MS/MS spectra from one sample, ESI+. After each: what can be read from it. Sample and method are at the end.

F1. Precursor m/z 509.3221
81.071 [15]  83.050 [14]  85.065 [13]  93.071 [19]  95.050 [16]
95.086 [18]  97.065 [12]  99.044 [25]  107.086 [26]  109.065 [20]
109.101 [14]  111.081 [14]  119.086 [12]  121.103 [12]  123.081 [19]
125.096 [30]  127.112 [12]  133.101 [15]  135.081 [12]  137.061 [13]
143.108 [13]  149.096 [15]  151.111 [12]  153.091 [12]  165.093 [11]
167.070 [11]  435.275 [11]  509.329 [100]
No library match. No formula scored well. Fragments with one fitting formula: 149.096 C10H13O+, 135.081 C9H11O+, 133.101 C10H13+, 127.112 C8H15O+, 119.086 C9H11+, 111.081 C7H11O+, 109.101 C8H13+, 109.065 C7H9O+, 107.086 C8H11+, 99.044 C5H7O2+, 97.065 C6H9O+, 95.086 C7H11+, 95.050 C6H7O+, 85.065 C5H9O+, 83.050 C5H7O+, 81.071 C6H9+. Eluted at 4.2 min.

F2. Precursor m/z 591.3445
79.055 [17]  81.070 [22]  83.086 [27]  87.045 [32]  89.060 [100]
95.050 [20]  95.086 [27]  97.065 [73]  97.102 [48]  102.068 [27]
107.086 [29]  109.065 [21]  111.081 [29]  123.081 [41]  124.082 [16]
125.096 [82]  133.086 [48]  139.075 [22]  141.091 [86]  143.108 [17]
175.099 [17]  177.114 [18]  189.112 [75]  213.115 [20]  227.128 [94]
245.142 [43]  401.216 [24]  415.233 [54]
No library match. No formula scored well. Fragments with one fitting formula: 141.091 C8H13O2+, 133.086 C6H13O3+, 111.081 C7H11O+, 109.065 C7H9O+, 107.086 C8H11+, 97.102 C7H13+, 97.065 C6H9O+, 95.086 C7H11+, 95.050 C6H7O+, 89.060 C4H9O2+, 87.045 C4H7O2+, 83.086 C6H11+, 81.070 C6H9+, 79.055 C6H7+. Eluted at 4.2 min.

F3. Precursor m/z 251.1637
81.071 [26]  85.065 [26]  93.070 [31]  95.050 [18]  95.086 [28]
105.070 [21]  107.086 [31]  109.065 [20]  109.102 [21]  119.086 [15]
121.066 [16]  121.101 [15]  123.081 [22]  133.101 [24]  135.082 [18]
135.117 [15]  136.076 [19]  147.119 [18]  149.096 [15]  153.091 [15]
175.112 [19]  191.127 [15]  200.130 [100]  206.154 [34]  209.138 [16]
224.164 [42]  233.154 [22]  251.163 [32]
Likely formula C15H22O3 ([M+H]+, ion C15H23O3+). (p = 0.83). Eluted at 4.3 min.
Peak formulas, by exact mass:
- 251.163 C15H23O3+ precursor
- 233.154 C15H21O2+
- 175.112 C12H15O+
- 153.091 C9H13O2+
- 149.096 C10H13O+
- 135.117 C10H15+
- 133.101 C10H13+
- 121.101 C9H13+
- 119.086 C9H11+
- 109.102 C8H13+
- 109.065 C7H9O+
- 107.086 C8H11+
- 105.070 C8H9+
- 95.086 C7H11+
- 95.050 C6H7O+
- 93.070 C7H9+
- 85.065 C5H9O+
- 81.071 C6H9+

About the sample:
Species: Homo sapiens
MS platform: Q Exactive
Sample: material: skin swab
Data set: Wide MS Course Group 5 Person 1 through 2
